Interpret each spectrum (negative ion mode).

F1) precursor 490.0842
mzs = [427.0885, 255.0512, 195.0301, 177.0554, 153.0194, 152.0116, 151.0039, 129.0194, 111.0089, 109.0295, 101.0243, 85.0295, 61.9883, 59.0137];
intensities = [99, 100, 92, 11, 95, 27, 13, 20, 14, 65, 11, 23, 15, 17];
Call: Formula candidates: C18H20NO15-, score 0.90. Assuming C18H20NO15-: main product ions: 255.0512 C11H11O7-, 195.0301 C9H7O5-, 177.0554 C10H9O3-, 153.0194 C7H5O4-, 129.0194 C5H5O4-, 111.0089 C5H3O3-, 109.0295 C6H5O2-, 101.0243 C4H5O3-, 85.0295 C4H5O2-, 59.0137 C2H3O2-. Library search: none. CE 27.5.

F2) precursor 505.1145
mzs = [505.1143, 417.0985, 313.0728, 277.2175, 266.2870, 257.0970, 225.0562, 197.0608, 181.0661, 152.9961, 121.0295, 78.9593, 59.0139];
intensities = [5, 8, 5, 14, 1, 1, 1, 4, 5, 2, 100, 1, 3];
ann = ["precursor", "C24H17O7-", "C17H13O6-", "", "", "", "", "C13H9O2-", "C13H9O-", "", "C7H5O2-", "", ""]
Call: Best ion formula, uncertain: C27H21O10-. (p = 0.66). CE 27.5.

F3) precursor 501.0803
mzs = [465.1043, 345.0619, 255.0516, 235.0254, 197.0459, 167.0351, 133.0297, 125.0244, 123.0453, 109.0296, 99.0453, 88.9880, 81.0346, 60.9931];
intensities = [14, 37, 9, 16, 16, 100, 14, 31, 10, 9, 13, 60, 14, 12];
ann = ["C21H21O12-", "C17H13O8-", "C11H11O7-", "C11H7O6-", "C9H9O5-", "C8H7O4-", "C8H5O2-", "C6H5O3-", "C7H7O2-", "C6H5O2-", "C5H7O2-", "C2HO4-", "C5H5O-", "CHO3-"]
Call: Best ion formula, uncertain: C21H22ClO12-. (p = 0.83). CE 27.5.

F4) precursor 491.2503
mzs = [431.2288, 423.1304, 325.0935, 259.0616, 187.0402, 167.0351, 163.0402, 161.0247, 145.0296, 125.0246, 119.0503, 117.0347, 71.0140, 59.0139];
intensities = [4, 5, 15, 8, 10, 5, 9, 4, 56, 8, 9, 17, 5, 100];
ann = ["C21H35O9-", "", "", "C14H11O5-", "C11H7O3-", "C8H7O4-", "C9H7O3-", "C9H5O3-", "C9H5O2-", "C6H5O3-", "C8H7O-", "C8H5O-", "C3H3O2-", "C2H3O2-"]
Call: Best ion formula, uncertain: C23H39O11-. (p = 0.59). CE 27.5.

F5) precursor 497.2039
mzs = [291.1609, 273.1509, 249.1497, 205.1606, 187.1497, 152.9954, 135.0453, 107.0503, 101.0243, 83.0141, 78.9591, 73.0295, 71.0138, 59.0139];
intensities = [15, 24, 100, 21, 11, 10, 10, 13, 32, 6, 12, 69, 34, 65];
ann = ["C17H23O4-", "", "C15H21O3-", "C14H21O-", "C14H19-", "", "C8H7O2-", "C7H7O-", "C4H5O3-", "C4H3O2-", "", "C3H5O2-", "C3H3O2-", "C2H3O2-"]
Call: Best ion formula, uncertain: C24H33O11-. (p = 0.57). CE 27.5.

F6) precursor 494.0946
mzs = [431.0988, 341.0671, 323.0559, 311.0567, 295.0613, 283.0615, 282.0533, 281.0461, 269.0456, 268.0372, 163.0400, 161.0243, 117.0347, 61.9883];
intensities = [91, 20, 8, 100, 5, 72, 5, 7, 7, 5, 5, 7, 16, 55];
ann = ["", "C18H13O7-", "C18H11O6-", "C17H11O6-", "C17H11O5-", "C16H11O5-", "", "C16H9O5-", "C15H9O5-", "", "C9H7O3-", "C9H5O3-", "C8H5O-", ""]
Call: Best ion formula, uncertain: C21H20NO13-. (p = 0.69). CE 27.5.

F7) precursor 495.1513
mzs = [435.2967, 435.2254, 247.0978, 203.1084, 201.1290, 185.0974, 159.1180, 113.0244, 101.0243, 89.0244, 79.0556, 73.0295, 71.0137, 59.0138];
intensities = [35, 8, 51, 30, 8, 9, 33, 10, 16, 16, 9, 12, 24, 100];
ann = ["", "", "C14H15O4-", "C13H15O2-", "C14H17O-", "C13H13O-", "C12H15-", "C5H5O3-", "C4H5O3-", "C3H5O3-", "C6H7-", "C3H5O2-", "C3H3O2-", "C2H3O2-"]
Call: Ion C23H27O12-, likely [M-H]- of C23H28O12; structure open. (p = 0.77). CE 27.5.
Candidates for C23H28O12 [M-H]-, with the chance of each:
Squalestatin H2, C=C(CCC12OC(C(=O)O)C(O)(C(=O)O)C(C(=O)O)(O1)C(O)C2O)C(O)C(C)Cc1ccccc1 (0.21)
CC(=CCC12OC(C(=O)O)C(O)(C(=O)O)C(C(=O)O)(O1)C(O)C2O)C(O)C(C)Cc1ccccc1 (0.04)
CC(CCC12OC(C(=O)O)C(O)(C(=O)O)C(C(=O)O)(O1)C(O)C2O)C(=O)C(C)Cc1ccccc1 (0.03)
other (0.72)

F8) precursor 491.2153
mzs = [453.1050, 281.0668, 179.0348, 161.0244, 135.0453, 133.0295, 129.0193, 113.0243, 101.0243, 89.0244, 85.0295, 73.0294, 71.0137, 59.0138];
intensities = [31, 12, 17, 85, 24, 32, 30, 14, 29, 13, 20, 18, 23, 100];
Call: Low-mass fragments fit 129.0193 C5H5O4-, 113.0243 C5H5O3-, 101.0243 C4H5O3-, 89.0244 C3H5O3-, 85.0295 C4H5O2-, 73.0294 C3H5O2-, 71.0137 C3H3O2-, 59.0138 C2H3O2-. Formula candidates: C23H31N4O8-, score 0.08. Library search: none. CE 27.5.

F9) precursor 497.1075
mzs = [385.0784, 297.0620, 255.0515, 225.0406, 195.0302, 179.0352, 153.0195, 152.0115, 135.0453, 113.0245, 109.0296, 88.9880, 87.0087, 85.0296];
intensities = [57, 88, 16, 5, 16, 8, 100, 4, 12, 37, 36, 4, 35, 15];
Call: Low-mass fragments fit 113.0245 C5H5O3-, 109.0296 C6H5O2-, 87.0087 C3H3O3-, 85.0296 C4H5O2-. Formula candidates: C25H21O11-, score 0.38. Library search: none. CE 27.5.

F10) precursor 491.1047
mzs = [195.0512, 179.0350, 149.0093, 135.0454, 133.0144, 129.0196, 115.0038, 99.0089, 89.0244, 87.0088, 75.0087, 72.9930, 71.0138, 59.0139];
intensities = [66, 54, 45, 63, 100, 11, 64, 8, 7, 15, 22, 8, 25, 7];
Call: Formula candidates: C19H23O15-, score 0.90. If right, neutral C19H24O15, [M-H]-. Assuming C19H23O15-: assigned ions: 195.0512 C6H11O7-, 179.0350 C9H7O4-, 149.0093 C4H5O6-, 135.0454 C8H7O2-, 133.0144 C4H5O5-, 129.0196 C5H5O4-, 115.0038 C4H3O4-, 99.0089 C4H3O3-, 89.0244 C3H5O3-, 87.0088 C3H3O3-, 75.0087 C2H3O3-, 72.9930 C2HO3-, 71.0138 C3H3O2-, 59.0139 C2H3O2-. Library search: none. CE 27.5.

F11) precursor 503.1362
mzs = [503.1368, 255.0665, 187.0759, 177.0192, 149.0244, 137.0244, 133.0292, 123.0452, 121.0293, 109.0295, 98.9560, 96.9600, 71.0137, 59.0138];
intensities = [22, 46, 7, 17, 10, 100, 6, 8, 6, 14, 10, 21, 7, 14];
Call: Low-mass fragments fit 123.0452 C7H7O2-, 109.0295 C6H5O2-, 71.0137 C3H3O2-, 59.0138 C2H3O2-. No confident formula. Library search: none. CE 27.5.

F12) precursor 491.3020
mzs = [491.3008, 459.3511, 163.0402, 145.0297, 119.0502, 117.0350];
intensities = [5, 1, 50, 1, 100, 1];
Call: Formula candidates: C28H43O7-, score 0.83. If right, neutral C28H44O7, [M-H]-. Assuming C28H43O7-: main product ions: 163.0402 C9H7O3-, 119.0502 C8H7O-. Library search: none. CE 27.5.

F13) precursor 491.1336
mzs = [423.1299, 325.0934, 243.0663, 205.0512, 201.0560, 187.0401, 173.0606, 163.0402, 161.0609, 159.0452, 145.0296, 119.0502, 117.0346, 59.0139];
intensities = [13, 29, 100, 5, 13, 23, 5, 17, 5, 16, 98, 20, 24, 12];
ann = ["C20H23O10-", "C15H17O8-", "C14H11O4-", "C11H9O4-", "C12H9O3-", "C11H7O3-", "C11H9O2-", "C9H7O3-", "C10H9O2-", "C10H7O2-", "C9H5O2-", "C8H7O-", "C8H5O-", "C2H3O2-"]
Call: Best ion formula, uncertain: C21H28ClO11-. (p = 0.51). CE 27.5.

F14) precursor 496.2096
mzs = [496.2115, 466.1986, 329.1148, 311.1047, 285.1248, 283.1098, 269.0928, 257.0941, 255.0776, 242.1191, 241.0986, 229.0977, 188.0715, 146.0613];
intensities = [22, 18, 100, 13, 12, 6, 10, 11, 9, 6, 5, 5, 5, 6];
ann = ["precursor", "C25H28N3O6-", "C17H17N2O5-", "C17H15N2O4-", "C16H17N2O3-", "C16H15N2O3-", "C15H13N2O3-", "C14H13N2O3-", "C14H11N2O3-", "C15H16NO2-", "C14H13N2O2-", "C13H13N2O2-", "C11H10NO2-", "C9H8NO-"]
Call: Ion C26H30N3O7-, likely [M-H]- of C26H31N3O7; structure open. (p = 0.78). CE 27.5.

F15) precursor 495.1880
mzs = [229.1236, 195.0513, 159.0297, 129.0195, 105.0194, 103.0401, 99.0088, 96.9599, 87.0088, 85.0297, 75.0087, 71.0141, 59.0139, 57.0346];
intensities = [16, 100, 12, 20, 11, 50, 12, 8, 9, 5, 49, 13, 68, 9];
ann = ["C15H17O2-", "C6H11O7-", "C6H7O5-", "C5H5O4-", "C3H5O4-", "C4H7O3-", "C4H3O3-", "", "C3H3O3-", "C4H5O2-", "C2H3O3-", "C3H3O2-", "C2H3O2-", "C3H5O-"]
Call: Best ion formula, uncertain: C24H31O11-. (p = 0.78). CE 27.5.

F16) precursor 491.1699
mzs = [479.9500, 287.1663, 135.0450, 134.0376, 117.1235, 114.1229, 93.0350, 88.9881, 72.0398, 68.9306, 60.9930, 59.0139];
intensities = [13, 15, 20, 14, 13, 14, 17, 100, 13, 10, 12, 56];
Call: Low-mass fragments fit 93.0350 C6H5O-, 59.0139 C2H3O2-. Formula candidates: C28H27O8-, score 0.28. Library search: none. CE 27.5.

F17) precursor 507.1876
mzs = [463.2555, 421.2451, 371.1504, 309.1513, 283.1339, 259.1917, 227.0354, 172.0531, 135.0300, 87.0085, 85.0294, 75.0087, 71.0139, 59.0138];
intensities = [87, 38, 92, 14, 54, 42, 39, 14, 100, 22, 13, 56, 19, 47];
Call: Low-mass fragments fit 87.0085 C3H3O3-, 85.0294 C4H5O2-, 75.0087 C2H3O3-, 71.0139 C3H3O2-, 59.0138 C2H3O2-. No confident formula. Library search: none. CE 27.5.

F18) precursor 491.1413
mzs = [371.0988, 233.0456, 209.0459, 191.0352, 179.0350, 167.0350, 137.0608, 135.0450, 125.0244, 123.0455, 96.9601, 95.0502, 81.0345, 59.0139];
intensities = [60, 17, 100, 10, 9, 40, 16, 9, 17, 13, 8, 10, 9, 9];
ann = ["C16H19O10-", "C12H9O5-", "C10H9O5-", "C10H7O4-", "C9H7O4-", "C8H7O4-", "C8H9O2-", "C8H7O2-", "C6H5O3-", "C7H7O2-", "", "C6H7O-", "C5H5O-", "C2H3O2-"]
Call: Tentatively CC(=O)c1c(OC2OC(CO)C(O)C(O)C2O)cc(O)c(C2OC(CO)C(O)C(O)C2O)c1O or a related isomer (C20H28O14, [M-H]-). Likely class: Organooxygen compounds. (p = 0.51). CE 27.5.
Candidates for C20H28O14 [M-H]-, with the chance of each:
CC(=O)c1c(OC2OC(CO)C(O)C(O)C2O)cc(O)c(C2OC(CO)C(O)C(O)C2O)c1O (0.15)
CC(=O)c1c(O)cc(OC2OC(CO)C(O)C(O)C2O)c(C2OC(CO)C(O)C(O)C2O)c1O (in silico) (0.03)
other (0.82)

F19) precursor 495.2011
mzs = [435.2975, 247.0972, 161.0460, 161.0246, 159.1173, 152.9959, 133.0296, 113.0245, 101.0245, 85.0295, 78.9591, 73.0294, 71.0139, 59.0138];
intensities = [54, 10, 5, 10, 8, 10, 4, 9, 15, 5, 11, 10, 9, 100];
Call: Low-mass fragments fit 113.0245 C5H5O3-, 101.0245 C4H5O3-, 73.0294 C3H5O2-, 71.0139 C3H3O2-, 59.0138 C2H3O2-. No confident formula. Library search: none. CE 27.5.

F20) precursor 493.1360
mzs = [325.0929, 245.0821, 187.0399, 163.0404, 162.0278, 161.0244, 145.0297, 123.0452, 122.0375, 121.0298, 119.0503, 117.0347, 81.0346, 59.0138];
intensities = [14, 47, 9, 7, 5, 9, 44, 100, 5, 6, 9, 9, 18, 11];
ann = ["C15H17O8-", "C14H13O4-", "C11H7O3-", "C9H7O3-", "", "C9H5O3-", "C9H5O2-", "C7H7O2-", "", "C7H5O2-", "C8H7O-", "C8H5O-", "C5H5O-", "C2H3O2-"]
Call: Best ion formula, uncertain: C23H25O12-. (p = 0.72). CE 27.5.

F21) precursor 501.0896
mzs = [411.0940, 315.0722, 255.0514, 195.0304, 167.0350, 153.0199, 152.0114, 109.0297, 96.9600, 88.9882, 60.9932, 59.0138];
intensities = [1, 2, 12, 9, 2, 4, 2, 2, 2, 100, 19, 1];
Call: Formula candidates: C20H21O15-, score 0.64; C21H25O10S2-, score 0.13; C21H17N4O11-, score 0.12. If right, neutral C20H22O15, [M-H]-. Assuming C20H21O15-: fragments: 255.0514 C11H11O7-, 195.0304 C9H7O5-, 153.0199 C7H5O4-, 88.9882 C2HO4-, 60.9932 CHO3-. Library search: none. CE 27.5.

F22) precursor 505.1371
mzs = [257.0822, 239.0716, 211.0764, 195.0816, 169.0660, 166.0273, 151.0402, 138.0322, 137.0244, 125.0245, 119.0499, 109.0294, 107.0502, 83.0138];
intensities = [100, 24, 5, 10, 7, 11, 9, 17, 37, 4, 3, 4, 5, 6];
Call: Low-mass fragments fit 83.0138 C4H3O2-. Formula candidates: C21H29O12S-, score 0.34. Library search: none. CE 27.5.

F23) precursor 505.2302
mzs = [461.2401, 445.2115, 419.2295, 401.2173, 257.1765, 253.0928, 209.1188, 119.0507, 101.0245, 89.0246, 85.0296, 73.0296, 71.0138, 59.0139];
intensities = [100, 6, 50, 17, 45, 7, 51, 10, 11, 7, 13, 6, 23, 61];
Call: Precursor loses CO2 to 461.2401, C3H2O3 to 419.2295. Low-mass fragments fit 101.0245 C4H5O3-, 89.0246 C3H5O3-, 85.0296 C4H5O2-, 73.0296 C3H5O2-, 71.0138 C3H3O2-, 59.0139 C2H3O2-. Formula candidates: C23H37O12-, score 0.48; C24H33N4O8-, score 0.08. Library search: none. CE 27.5.

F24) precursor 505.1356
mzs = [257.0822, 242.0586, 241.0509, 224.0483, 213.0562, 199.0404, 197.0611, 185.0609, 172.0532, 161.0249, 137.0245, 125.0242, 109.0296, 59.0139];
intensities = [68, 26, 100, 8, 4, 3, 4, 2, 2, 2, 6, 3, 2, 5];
ann = ["C15H13O4-", "C14H10O4-•", "C14H9O4-", "", "", "", "C13H9O2-", "", "", "", "C7H5O3-", "", "", "C2H3O2-"]
Call: Tentatively 6-O-malonyl-trans-rhaponticin, COc1ccc(C=Cc2cc(O)cc(OC3OC(COC(=O)CC(=O)O)C(O)C(O)C3O)c2)cc1O or a related isomer (C24H26O12, [M-H]-). (p = 0.60). CE 27.5.
Candidates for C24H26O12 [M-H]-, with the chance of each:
6-O-malonyl-trans-rhaponticin, COc1ccc(C=Cc2cc(O)cc(OC3OC(COC(=O)CC(=O)O)C(O)C(O)C3O)c2)cc1O (0.60)
COc1cc(C=Cc2cc(O)cc(OC3OC(COC(=O)CC(=O)O)C(O)C(O)C3O)c2)ccc1O (in silico) (0.03)
other (0.37)

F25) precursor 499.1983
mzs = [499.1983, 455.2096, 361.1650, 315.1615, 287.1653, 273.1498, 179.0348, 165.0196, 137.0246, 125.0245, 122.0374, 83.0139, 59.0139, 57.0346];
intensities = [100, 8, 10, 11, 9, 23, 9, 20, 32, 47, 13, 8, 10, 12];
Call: Precursor loses CO2 to 455.2096. Formula candidates: C27H31O9-, score 0.71; C28H27N4O5-, score 0.28. If right, neutral C27H32O9, [M-H]-. Assuming C27H31O9-: main product ions: 361.1650 C20H25O6-, 315.1615 C19H23O4-, 287.1653 C18H23O3-, 273.1498 C17H21O3-, 179.0348 C9H7O4-, 165.0196 C8H5O4-, 137.0246 C7H5O3-, 125.0245 C6H5O3-, 83.0139 C4H3O2-, 59.0139 C2H3O2-, 57.0346 C3H5O-. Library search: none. CE 27.5.

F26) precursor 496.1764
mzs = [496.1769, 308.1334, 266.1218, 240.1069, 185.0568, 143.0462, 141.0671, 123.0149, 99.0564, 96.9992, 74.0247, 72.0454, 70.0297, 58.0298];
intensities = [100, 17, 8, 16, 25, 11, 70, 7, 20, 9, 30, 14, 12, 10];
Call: Low-mass fragments fit 143.0462 C5H7N2O3-, 141.0671 C6H9N2O2-, 99.0564 C4H7N2O-, 74.0247 C2H4NO2-, 72.0454 C3H6NO-, 70.0297 C3H4NO-, 58.0298 C2H4NO-. Formula candidates: C22H30N3O8S-, score 0.08. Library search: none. CE 27.5.

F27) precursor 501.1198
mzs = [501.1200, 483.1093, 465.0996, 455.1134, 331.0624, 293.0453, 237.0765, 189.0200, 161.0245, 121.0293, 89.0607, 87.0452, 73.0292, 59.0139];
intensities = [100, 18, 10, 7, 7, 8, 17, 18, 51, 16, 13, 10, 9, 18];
ann = ["precursor", "C28H19O8-", "C28H17O7-", "C27H19O7-", "C20H11O5-", "C17H9O5-", "C12H13O5-", "", "C9H5O3-", "C7H5O2-", "C4H9O2-", "C4H7O2-", "C3H5O2-", "C2H3O2-"]
Call: Best ion formula, uncertain: C28H21O9-. (p = 0.83). CE 27.5.

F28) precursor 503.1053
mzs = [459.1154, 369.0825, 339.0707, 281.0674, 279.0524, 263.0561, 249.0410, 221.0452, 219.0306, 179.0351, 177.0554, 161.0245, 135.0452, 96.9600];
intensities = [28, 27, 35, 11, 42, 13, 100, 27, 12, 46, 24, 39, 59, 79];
ann = ["C19H23O13-", "C16H17O10-", "", "C13H13O7-", "", "C13H11O6-", "C12H9O6-", "C11H9O5-", "C11H7O5-", "C9H7O4-", "C10H9O3-", "C9H5O3-", "C8H7O2-", ""]
Call: Ion C20H23O15-, likely [M-H]- of C20H24O15; structure open. (p = 0.81). CE 27.5.

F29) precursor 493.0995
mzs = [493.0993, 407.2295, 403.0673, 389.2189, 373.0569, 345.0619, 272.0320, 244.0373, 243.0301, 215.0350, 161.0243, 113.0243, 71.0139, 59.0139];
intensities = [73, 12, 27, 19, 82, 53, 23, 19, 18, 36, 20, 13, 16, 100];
ann = ["precursor", "", "C19H15O10-", "", "C18H13O9-", "C17H13O8-", "C14H8O6-•", "C13H8O5-•", "C13H7O5-", "C12H7O4-", "C9H5O3-", "C5H5O3-", "C3H3O2-", "C2H3O2-"]
Call: Best ion formula, uncertain: C22H21O13-. (p = 0.88). CE 27.5.

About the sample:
Source given for the study: Alsophila spinulosa
MS platform: Q Exactive
Title: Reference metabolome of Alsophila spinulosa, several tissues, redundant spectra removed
